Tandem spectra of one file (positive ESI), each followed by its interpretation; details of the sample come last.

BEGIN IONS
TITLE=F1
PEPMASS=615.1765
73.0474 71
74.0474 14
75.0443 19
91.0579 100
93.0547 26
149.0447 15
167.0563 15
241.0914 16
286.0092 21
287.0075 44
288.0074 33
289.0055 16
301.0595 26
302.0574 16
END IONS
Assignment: Fragments with one fitting formula: 93.0547 C3H9O3+, 75.0443 C3H7O2+. RT = 25.0 min

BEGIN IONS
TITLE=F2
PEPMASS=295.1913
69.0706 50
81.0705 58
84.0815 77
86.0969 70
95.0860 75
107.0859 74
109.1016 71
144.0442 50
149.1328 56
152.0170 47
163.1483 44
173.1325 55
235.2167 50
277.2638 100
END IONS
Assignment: Losses from the precursor: C6H10O4 to 149.1328. Fragments with one fitting formula: 173.1325 C13H17+, 163.1483 C12H19+, 149.1328 C11H17+, 109.1016 C8H13+, 107.0859 C8H11+, 95.0860 C7H11+, 86.0969 C5H12N+, 84.0815 C5H10N+, 81.0705 C6H9+, 69.0706 C5H9+. Commonly read as 86.0969 (leucine or isoleucine immonium), 84.0815 (lysine or pipecolate immonium), though other structures fit. RT = 13.2 min

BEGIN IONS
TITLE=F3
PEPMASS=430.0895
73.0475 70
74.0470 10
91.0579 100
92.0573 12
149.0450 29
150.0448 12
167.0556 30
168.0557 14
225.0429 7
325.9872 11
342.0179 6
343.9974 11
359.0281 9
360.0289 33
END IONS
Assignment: Fragments with one fitting formula: 168.0557 C10H6N3+, 149.0450 C5H9O5+. RT = 18.8 min

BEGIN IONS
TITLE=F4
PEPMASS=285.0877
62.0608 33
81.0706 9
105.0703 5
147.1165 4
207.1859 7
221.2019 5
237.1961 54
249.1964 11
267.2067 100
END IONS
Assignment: Composition C15H13N2O4+; not identified further. A better scan would help confirm this. Some main peaks are unassigned, so the spectrum may be mixed. RT = 9.6 min

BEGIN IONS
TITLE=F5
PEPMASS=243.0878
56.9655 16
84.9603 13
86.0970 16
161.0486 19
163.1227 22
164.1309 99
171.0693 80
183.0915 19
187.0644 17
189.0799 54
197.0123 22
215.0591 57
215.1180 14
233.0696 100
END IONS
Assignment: Composition C12H11N4O2+; not identified further. A better scan would help confirm this. Some main peaks are unassigned, so the spectrum may be mixed. RT = 7.8 min

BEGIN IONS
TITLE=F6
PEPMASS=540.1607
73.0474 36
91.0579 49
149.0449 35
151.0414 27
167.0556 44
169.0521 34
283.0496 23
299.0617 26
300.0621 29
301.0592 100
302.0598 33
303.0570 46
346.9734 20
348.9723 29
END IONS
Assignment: Fragments with one fitting formula: 149.0449 C5H9O5+. RT = 24.2 min

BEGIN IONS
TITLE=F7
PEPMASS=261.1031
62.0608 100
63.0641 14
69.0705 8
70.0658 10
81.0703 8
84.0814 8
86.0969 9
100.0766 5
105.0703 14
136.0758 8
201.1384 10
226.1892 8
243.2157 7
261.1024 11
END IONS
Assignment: Tentative composition C17H13N2O+. A better scan would help confirm this. RT = 9.4 min

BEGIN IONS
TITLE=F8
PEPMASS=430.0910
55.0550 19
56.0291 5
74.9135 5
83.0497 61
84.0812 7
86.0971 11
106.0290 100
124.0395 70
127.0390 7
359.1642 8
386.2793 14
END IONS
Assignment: Formula candidates: C16H20N3O9S+, score 0.73. If right, neutral C16H19N3O9S, [M+H]+. Assuming C16H20N3O9S+: assigned ions: 127.0390 C6H7O3+, 124.0395 C6H6NO2+, 106.0290 C6H4NO+, 86.0971 C5H12N+, 84.0812 C5H10N+, 83.0497 C5H7O+, 55.0550 C4H7+. RT = 9.4 min

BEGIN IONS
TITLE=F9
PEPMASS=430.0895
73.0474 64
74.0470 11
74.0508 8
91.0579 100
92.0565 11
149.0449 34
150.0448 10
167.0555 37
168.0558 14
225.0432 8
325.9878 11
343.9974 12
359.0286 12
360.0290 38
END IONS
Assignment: Fragments with one fitting formula: 168.0558 C10H6N3+, 149.0449 C5H9O5+. RT = 22.8 min

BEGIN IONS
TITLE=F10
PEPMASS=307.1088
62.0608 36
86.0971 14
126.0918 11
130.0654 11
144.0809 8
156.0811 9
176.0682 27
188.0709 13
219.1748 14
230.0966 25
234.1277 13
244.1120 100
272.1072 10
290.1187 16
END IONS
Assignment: Fragments with one fitting formula: 156.0811 C11H10N+, 144.0809 C10H10N+, 130.0654 C9H8N+, 126.0918 C7H12NO+, 86.0971 C5H12N+, 62.0608 C2H8NO+. RT = 8.8 min

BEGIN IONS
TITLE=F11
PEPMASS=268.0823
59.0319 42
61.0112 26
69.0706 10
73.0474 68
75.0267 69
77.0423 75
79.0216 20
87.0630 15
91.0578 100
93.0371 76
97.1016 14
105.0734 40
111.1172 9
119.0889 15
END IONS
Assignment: Formula candidates: C13H18NOS2+, score 0.74. If right, neutral C13H17NOS2, [M+H]+. Assuming C13H18NOS2+: assigned ions: 111.1172 C8H15+, 105.0734 C5H13S+, 97.1016 C7H13+, 93.0371 C3H9OS+, 91.0578 C4H11S+, 79.0216 C2H7OS+, 77.0423 C3H9S+, 75.0267 C3H7S+, 69.0706 C5H9+, 61.0112 C2H5S+. RT = 16.7 min

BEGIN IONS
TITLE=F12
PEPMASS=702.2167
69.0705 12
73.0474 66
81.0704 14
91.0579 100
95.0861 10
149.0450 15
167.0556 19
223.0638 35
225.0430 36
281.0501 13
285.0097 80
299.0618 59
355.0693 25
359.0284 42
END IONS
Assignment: Fragments with one fitting formula: 149.0450 C5H9O5+, 95.0861 C7H11+, 81.0704 C6H9+, 69.0705 C5H9+. RT = 22.7 min

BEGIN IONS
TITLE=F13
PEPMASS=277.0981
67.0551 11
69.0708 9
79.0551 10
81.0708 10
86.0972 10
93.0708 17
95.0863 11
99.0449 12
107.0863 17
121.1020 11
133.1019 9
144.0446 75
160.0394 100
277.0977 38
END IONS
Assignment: Fragments with one fitting formula: 133.1019 C10H13+, 121.1020 C9H13+, 107.0863 C8H11+, 99.0449 C5H7O2+, 95.0863 C7H11+, 86.0972 C5H12N+, 79.0551 C6H7+. RT = 11.8 min

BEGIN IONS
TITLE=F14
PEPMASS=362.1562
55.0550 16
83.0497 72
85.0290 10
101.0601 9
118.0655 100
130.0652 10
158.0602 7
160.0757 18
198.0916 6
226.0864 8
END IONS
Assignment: Formula candidates: C14H24N3O8+, score 0.14. Fragments with one fitting formula: 130.0652 C9H8N+, 118.0655 C8H8N+, 101.0601 C5H9O2+, 85.0290 C4H5O2+, 83.0497 C5H7O+. RT = 11.2 min

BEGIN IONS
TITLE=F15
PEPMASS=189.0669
120.0444 4 C7H6NO+
129.0449 100 C8H5N2+
161.0709 48 C9H9N2O+
172.0758 8
175.0503 5 C9H7N2O2+
189.0659 92 precursor
END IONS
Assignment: Ion C10H9N2O2+, likely [M+H]+ of C10H8N2O2; structure open. RT = 8.1 min.
Candidates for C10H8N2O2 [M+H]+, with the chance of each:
methyl quinazoline-4-carboxylate, COC(=O)c1ncnc2ccccc12, p=0.13
something else, p=0.87

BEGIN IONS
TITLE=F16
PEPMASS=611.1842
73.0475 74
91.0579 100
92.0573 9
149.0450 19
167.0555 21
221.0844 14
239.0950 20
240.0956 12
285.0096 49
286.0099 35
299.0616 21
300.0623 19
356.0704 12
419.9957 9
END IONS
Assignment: Likely siloxane background ion. RT = 25.0 min

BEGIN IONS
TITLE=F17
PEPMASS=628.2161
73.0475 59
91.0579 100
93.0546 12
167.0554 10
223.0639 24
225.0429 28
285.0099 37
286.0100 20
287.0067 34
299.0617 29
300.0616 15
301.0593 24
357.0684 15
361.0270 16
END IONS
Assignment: Likely siloxane background ion. RT = 24.0 min

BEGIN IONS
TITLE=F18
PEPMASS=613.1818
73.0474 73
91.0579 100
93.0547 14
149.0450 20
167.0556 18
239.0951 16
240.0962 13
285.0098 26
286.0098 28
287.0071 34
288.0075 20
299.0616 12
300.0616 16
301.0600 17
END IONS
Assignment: Fragments with one fitting formula: 149.0450 C5H9O5+, 93.0547 C3H9O3+. RT = 25.0 min

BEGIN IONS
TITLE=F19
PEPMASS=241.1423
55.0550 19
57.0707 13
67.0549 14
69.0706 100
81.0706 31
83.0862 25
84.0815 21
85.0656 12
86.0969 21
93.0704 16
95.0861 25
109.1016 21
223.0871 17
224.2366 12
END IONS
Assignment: Losses from the precursor: C5H8O4 to 109.1016. Fragments with one fitting formula: 109.1016 C8H13+, 95.0861 C7H11+, 93.0704 C7H9+, 86.0969 C5H12N+, 85.0656 C5H9O+, 84.0815 C5H10N+, 83.0862 C6H11+, 81.0706 C6H9+, 69.0706 C5H9+, 67.0549 C5H7+, 57.0707 C4H9+. Commonly read as 86.0969 (leucine or isoleucine immonium), 84.0815 (lysine or pipecolate immonium), though other structures fit. RT = 10.4 min

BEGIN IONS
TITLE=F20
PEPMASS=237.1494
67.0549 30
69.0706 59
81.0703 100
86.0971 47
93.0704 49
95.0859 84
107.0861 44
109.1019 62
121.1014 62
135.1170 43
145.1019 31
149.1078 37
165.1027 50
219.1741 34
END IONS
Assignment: Fragments with one fitting formula: 165.1027 C9H13N2O+, 145.1019 C11H13+, 135.1170 C10H15+, 121.1014 C9H13+, 109.1019 C8H13+, 107.0861 C8H11+, 95.0859 C7H11+, 93.0704 C7H9+, 86.0971 C5H12N+, 81.0703 C6H9+, 69.0706 C5H9+, 67.0549 C5H7+. Commonly read as 86.0971 (leucine or isoleucine immonium), though other structures fit. RT = 9.4 min

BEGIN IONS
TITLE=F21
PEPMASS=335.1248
58.9882 5
65.0734 6
86.0972 6
91.0548 76 C7H7+
103.1420 6
167.1257 6
234.1986 6
253.0669 6
335.1256 100 precursor
END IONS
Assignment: Tentatively Benzyl butyl phthalate, CCCCOC(=O)c1ccccc1C(=O)OCc1ccccc1 or a related isomer (C19H20O4, [M+Na]+). Likely class: Benzene and substituted derivatives. A better scan would help confirm this. RT = 16.5 min.
Candidates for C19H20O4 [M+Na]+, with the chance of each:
Benzyl butyl phthalate, CCCCOC(=O)c1ccccc1C(=O)OCc1ccccc1, p=0.56
4-O-benzyl 1-O-butyl benzene-1,4-dicarboxylate, CCCCOC(=O)c1ccc(C(=O)OCc2ccccc2)cc1, p=0.05
something else, p=0.39

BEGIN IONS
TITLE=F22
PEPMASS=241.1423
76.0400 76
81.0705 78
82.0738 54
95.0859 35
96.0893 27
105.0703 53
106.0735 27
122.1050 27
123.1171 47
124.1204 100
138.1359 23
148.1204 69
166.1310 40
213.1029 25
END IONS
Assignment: Losses from the precursor: C6H10O4 to 95.0859. Fragments with one fitting formula: 123.1171 C9H15+, 105.0703 C8H9+, 95.0859 C7H11+, 81.0705 C6H9+, 76.0400 C2H6NO2+. RT = 8.1 min

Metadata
Sample origin: Caenorhabditis elegans
Mass spectrometer: Q Exactive HF
Preparation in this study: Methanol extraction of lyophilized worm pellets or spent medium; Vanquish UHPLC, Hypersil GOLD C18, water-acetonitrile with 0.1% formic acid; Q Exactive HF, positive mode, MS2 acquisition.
This injection: material: spent medium (exo-metabolome); genotype: wild type (N2); method: MS2 acquisition: prm
Title: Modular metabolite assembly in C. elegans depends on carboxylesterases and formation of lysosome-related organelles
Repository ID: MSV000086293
